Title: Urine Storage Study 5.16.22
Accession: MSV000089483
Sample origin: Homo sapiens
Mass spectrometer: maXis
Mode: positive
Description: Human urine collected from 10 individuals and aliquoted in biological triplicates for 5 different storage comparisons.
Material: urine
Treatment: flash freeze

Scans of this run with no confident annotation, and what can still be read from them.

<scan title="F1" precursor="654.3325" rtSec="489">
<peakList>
<ion mz="123.0409" intensity="4"/>
<ion mz="147.1199" intensity="5"/>
<ion mz="337.0273" intensity="14"/>
<ion mz="338.0275" intensity="4"/>
<ion mz="393.0874" intensity="39" assignment="C18H21NO5P2+•"/>
<ion mz="394.0997" intensity="5"/>
<ion mz="469.1188" intensity="6"/>
<ion mz="525.1793" intensity="36" assignment="C25H35O8P2+ loss of C8H19N"/>
<ion mz="526.1779" intensity="5"/>
<ion mz="581.2424" intensity="100" assignment="C29H43O8P2+ loss of C4H11N"/>
<ion mz="582.2480" intensity="27"/>
<ion mz="637.3068" intensity="66" assignment="C33H51O8P2+ loss of NH3"/>
<ion mz="638.3104" intensity="31"/>
</peakList>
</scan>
Tentative composition C33H54NO8P2+. This spectrum alone may not be enough to confirm it. Confidence 0.66.

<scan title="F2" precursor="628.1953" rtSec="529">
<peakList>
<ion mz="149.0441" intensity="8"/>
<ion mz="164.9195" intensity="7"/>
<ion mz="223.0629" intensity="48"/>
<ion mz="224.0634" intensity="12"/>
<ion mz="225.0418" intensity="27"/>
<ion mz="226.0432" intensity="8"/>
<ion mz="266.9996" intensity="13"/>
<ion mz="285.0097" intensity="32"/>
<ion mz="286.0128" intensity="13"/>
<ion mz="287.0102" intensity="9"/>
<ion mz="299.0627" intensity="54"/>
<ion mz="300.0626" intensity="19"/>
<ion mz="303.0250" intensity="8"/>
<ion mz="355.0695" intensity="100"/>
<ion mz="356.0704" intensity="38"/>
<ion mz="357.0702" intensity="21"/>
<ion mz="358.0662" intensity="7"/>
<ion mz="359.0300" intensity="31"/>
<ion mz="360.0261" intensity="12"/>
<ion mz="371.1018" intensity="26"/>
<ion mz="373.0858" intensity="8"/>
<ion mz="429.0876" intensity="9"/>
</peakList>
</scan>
Reads as siloxane background ion. Confidence 0.95.

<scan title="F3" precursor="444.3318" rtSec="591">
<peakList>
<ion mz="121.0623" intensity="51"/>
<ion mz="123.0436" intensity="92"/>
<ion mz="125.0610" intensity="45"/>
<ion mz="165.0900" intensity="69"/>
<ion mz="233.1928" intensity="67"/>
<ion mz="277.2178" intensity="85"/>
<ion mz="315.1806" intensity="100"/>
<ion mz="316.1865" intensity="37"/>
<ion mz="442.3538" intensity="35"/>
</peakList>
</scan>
Ion C24H46NO6+, likely [M+NH4]+ of C24H42O6; structure open.

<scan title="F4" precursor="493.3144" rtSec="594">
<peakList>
<ion mz="123.0387" intensity="8"/>
<ion mz="169.0849" intensity="6" assignment="C9H13O3+"/>
<ion mz="179.0671" intensity="6" assignment="C8H12NaO3+"/>
<ion mz="197.0807" intensity="8" assignment="C10H13O4+"/>
<ion mz="207.1005" intensity="5" assignment="C12H15O3+"/>
<ion mz="217.1167" intensity="5"/>
<ion mz="493.3146" intensity="100" assignment="C26H46NaO7+ precursor"/>
</peakList>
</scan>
Tentative composition C26H46NaO7+. This ion alone may not settle the call. Confidence 0.71.

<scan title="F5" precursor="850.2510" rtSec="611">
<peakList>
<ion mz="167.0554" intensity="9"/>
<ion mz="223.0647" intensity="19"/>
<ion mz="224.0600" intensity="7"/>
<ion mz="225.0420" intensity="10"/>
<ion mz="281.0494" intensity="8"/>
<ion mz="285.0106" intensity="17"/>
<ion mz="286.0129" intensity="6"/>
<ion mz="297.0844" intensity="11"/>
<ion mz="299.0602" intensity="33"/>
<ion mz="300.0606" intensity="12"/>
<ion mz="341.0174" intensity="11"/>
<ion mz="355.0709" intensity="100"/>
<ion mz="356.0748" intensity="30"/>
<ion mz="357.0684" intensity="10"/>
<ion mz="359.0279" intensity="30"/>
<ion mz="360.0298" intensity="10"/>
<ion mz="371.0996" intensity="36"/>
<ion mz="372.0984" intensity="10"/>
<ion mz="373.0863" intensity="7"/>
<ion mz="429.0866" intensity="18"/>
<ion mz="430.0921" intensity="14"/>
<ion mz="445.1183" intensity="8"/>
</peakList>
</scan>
Reads as siloxane background ion. Confidence 0.95.

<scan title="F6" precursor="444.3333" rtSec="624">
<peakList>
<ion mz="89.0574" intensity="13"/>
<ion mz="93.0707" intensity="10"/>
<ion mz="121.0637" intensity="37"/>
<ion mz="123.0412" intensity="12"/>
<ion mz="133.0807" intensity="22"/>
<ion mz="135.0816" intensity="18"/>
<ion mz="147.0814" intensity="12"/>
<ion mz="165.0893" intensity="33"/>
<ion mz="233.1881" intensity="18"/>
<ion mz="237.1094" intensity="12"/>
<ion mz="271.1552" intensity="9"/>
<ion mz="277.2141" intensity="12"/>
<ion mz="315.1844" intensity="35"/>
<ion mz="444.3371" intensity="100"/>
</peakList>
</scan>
Ion formula C24H46NO6+; adduct and structure open. A better scan would help confirm this.

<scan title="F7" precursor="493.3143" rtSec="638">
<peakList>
<ion mz="133.0863" intensity="8"/>
<ion mz="139.0756" intensity="5" assignment="C8H11O2+"/>
<ion mz="336.8033" intensity="5"/>
<ion mz="491.3288" intensity="5"/>
<ion mz="493.3140" intensity="100" assignment="C26H46NaO7+ precursor"/>
</peakList>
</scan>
Tentative composition C26H46NaO7+. A better scan would help confirm this. Confidence 0.69.

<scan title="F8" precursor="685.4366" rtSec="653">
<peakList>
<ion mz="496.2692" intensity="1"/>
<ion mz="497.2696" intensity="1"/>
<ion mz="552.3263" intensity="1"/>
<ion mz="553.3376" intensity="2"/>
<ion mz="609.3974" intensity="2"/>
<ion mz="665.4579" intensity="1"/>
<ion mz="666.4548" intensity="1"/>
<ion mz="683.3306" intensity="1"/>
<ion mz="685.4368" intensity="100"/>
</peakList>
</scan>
Tentative composition C42H63NaO4P+. This ion alone may not settle the call.

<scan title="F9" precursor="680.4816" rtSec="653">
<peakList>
<ion mz="383.1391" intensity="4" assignment="C22H24O4P+"/>
<ion mz="439.2045" intensity="19"/>
<ion mz="440.2050" intensity="5"/>
<ion mz="495.2666" intensity="97" assignment="C30H40O4P+ loss of C12H27N"/>
<ion mz="496.2687" intensity="34"/>
<ion mz="497.2719" intensity="5"/>
<ion mz="551.3276" intensity="100" assignment="C34H48O4P+ loss of C8H19N"/>
<ion mz="552.3316" intensity="39"/>
<ion mz="553.3358" intensity="8"/>
<ion mz="554.3431" intensity="2"/>
<ion mz="607.3917" intensity="93" assignment="C38H56O4P+ loss of C4H11N"/>
<ion mz="608.3945" intensity="38"/>
<ion mz="609.3991" intensity="8"/>
<ion mz="663.4537" intensity="59" assignment="C42H64O4P+ loss of NH3"/>
<ion mz="664.4594" intensity="27"/>
<ion mz="665.4569" intensity="7"/>
</peakList>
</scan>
[M+NH4]+ of C42H63O4P, probably Tris(2,4-di-tert-butylphenyl)phosphate, CC(C)(C)c1ccc(OP(=O)(Oc2ccc(C(C)(C)C)cc2C(C)(C)C)Oc2ccc(C(C)(C)C)cc2C(C)(C)C)c(C(C)(C)C)c1. Class: Organic phosphoric acids and derivatives. Confidence 0.80.
Candidates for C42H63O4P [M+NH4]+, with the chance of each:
Tris(2,4-di-tert-butylphenyl)phosphate, CC(C)(C)c1ccc(OP(=O)(Oc2ccc(C(C)(C)C)cc2C(C)(C)C)Oc2ccc(C(C)(C)C)cc2C(C)(C)C)c(C(C)(C)C)c1, p=0.80
other, p=0.20

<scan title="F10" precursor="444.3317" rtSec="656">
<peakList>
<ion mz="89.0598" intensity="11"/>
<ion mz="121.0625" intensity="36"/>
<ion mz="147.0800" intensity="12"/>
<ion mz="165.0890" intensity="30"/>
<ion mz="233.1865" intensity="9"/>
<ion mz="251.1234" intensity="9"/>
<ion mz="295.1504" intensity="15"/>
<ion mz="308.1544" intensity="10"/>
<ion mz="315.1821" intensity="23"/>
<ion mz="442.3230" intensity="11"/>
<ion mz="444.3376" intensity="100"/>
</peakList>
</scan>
Ion formula C24H46NO6+; adduct and structure open. A better scan would help confirm this.

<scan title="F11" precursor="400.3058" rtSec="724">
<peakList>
<ion mz="109.1030" intensity="34"/>
<ion mz="121.0640" intensity="100" assignment="C8H9O+"/>
<ion mz="149.1340" intensity="26"/>
<ion mz="165.0921" intensity="44"/>
<ion mz="183.0636" intensity="26"/>
<ion mz="197.0795" intensity="27"/>
<ion mz="227.1279" intensity="29" assignment="C12H19O4+ loss of C10H23NO"/>
<ion mz="255.1212" intensity="36"/>
<ion mz="271.1533" intensity="87" assignment="C14H23O5+ loss of C8H19N"/>
</peakList>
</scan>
[M+NH4]+ of C22H38O5; best candidate, uncertain: Triton X-45(n=4), CC(C)(C)CC(C)(C)c1ccc(OCCOCCOCCOCCO)cc1. A better scan would help confirm this. Confidence 0.62.
Candidates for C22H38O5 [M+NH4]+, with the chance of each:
Triton X-45(n=4), CC(C)(C)CC(C)(C)c1ccc(OCCOCCOCCOCCO)cc1, p=0.62
other, p=0.38

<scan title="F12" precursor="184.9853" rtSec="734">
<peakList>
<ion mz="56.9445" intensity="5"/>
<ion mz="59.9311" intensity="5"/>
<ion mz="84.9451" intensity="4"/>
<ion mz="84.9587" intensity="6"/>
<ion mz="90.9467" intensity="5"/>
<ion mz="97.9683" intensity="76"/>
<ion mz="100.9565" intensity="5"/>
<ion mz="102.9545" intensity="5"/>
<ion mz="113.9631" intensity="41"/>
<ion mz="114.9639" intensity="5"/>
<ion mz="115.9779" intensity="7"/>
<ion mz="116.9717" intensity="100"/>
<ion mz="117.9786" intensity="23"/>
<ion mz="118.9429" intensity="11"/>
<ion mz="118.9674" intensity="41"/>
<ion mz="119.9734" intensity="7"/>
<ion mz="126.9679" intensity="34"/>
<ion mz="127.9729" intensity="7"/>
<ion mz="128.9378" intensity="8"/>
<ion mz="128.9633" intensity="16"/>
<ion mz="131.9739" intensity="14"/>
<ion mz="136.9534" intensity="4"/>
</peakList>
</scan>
Reads as inorganic or metal-containing ion. A better scan would help confirm this. Confidence 0.78.
